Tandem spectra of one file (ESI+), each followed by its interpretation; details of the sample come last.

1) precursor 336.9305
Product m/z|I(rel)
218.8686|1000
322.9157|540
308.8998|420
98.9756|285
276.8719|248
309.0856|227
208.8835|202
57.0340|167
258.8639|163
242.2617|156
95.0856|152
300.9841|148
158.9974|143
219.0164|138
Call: Reads as inorganic or metal-containing ion. The spectrum may be mixed. It comes off at 4.6 min. CE 40.

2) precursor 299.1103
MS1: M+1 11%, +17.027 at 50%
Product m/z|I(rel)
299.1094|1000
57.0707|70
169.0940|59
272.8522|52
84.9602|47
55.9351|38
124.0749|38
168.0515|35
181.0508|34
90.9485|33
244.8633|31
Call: Tentative composition C12H20NaO7+. This ion alone may not settle the call. It comes off at 4.6 min. CE 40.

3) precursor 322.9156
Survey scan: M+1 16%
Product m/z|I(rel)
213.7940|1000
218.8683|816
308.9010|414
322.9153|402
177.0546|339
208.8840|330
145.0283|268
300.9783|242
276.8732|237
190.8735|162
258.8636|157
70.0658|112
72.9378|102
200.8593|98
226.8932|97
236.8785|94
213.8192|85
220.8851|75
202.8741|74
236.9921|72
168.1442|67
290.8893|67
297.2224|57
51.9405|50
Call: Reads as inorganic or metal-containing ion. It comes off at 4.6 min. CE 40.

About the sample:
Organism or sample type: Triticum aestivum
Instrument: Thermo Q Exactive HF-X Orbitrap
Material: grain
Strain: Zhoumai 22
Method: positive polarity, C18
Extract: 80% methanol
Sample: cultivar: ZM22; chromatography: Reversed phase; Thermo Hypersil GOLD C18 (100 x 2.1mm, 1.9um)
Data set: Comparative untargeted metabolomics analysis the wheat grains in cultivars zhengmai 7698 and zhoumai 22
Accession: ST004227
